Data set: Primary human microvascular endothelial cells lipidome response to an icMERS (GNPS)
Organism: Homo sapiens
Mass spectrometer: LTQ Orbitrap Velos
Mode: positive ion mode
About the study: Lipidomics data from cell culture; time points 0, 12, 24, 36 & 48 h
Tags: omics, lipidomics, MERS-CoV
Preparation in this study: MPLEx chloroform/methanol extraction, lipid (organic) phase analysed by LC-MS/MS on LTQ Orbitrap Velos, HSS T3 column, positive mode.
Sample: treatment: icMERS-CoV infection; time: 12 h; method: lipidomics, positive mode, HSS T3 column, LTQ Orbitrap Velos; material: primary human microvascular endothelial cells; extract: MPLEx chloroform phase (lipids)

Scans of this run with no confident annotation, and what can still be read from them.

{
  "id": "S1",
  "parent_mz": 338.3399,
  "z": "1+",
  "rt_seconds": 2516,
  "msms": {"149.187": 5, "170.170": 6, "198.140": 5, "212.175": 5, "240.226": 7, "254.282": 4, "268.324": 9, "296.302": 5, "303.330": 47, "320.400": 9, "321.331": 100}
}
Ion formula probably C22H44NO+. This scan alone may not settle the call.

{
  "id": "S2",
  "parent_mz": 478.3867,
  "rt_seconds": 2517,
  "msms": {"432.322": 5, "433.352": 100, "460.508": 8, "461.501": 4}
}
Formula candidates: C29H52NO4+ (score 0.47, explains 59%). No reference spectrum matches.

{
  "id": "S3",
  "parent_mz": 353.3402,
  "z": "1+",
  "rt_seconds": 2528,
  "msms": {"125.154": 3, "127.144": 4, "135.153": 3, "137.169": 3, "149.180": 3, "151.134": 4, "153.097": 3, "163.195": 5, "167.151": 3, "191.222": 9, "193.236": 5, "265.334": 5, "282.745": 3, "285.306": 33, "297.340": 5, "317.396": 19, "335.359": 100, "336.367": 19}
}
The ion is C23H45O2+. This scan alone may not settle the call. Some main peaks are unassigned, so the spectrum may be mixed.

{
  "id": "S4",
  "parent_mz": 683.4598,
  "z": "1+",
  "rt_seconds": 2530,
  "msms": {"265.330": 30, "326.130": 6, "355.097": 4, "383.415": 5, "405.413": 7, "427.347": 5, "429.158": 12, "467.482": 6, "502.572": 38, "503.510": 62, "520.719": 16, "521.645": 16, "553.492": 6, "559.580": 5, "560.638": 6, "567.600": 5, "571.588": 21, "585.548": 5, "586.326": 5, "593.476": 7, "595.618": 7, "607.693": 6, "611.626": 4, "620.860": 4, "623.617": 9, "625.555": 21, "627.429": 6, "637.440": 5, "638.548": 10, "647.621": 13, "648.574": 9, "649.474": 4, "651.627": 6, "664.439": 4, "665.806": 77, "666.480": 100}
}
Ion formula probably C40H63N2O7+. Another ion of the same compound would help confirm this. Some main peaks are unassigned, so the spectrum may be mixed.

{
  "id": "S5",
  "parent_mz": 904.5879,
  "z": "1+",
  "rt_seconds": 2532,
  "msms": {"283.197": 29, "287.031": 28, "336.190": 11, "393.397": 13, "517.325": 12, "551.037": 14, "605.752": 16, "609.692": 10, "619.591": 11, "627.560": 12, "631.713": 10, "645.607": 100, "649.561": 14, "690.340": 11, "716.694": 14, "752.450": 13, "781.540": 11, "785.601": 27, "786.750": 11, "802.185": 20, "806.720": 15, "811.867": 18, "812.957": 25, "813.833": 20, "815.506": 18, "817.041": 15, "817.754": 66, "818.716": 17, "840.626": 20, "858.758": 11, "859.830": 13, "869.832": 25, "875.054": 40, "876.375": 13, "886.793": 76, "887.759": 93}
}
Ion formula probably C47H87NO13P+. Some main peaks are unassigned, so the spectrum may be mixed.

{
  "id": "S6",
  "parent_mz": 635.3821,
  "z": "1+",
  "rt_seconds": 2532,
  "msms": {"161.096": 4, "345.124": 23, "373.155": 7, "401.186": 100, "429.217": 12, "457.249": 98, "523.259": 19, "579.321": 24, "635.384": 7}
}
Mass differences fit C4H8 to 579.321. Formula candidates: C39H56O5P+ (score 0.37, explains 100%). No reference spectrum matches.

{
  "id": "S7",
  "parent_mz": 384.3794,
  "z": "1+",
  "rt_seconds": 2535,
  "msms": {"95.085": [7, "C7H11+"], "97.101": [13, "C7H13+"], "109.100": [6, "C8H13+"], "111.116": [7, "C8H15+"], "114.054": 4, "132.066": 4, "170.154": [6, "C10H20NO+"], "184.169": 4, "198.184": 3, "212.201": [6, "C13H26NO+ loss of C11H24O"], "212.236": 4, "226.217": [4, "C14H28NO+ loss of C10H22O"], "240.232": [8, "C15H30NO+ loss of C9H20O"], "254.246": 4, "268.258": 4, "268.297": 4, "272.294": [14, "C17H38NO+ loss of C7H12O"], "282.314": [6, "C19H40N+ loss of C5H10O2"], "285.153": 3, "298.309": [5, "C19H40NO+ loss of C5H10O"], "299.164": 9, "300.289": [13, "C18H38NO2+ loss of C6H12"], "308.776": 3, "310.309": [68, "C20H40NO+ loss of C4H10O"], "323.330": [56, "C22H43O+ loss of C2H7NO"], "324.361": [37, "C22H46N+ loss of C2H4O2"], "328.351": 4, "338.379": 9, "342.371": [17, "C22H48NO+ loss of C2H2O"], "349.298": 3, "354.370": 10, "356.383": 7, "366.372": [100, "C24H48NO+ loss of H2O"], "384.380": [37, "C24H50NO2+ (precursor)"]}
}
Ion C24H50NO2+, likely [M+H]+ of C24H49NO2; structure open. Estimated probability 0.74.

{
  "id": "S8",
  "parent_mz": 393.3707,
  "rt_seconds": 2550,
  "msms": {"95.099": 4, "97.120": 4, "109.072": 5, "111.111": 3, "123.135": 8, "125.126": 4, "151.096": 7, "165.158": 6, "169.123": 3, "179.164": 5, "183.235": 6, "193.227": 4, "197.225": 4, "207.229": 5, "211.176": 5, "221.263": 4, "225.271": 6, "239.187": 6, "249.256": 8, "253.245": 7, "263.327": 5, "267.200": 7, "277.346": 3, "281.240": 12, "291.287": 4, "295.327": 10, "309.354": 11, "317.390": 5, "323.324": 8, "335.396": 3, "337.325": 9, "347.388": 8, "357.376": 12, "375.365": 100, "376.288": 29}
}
Ion formula probably C26H49O2+.
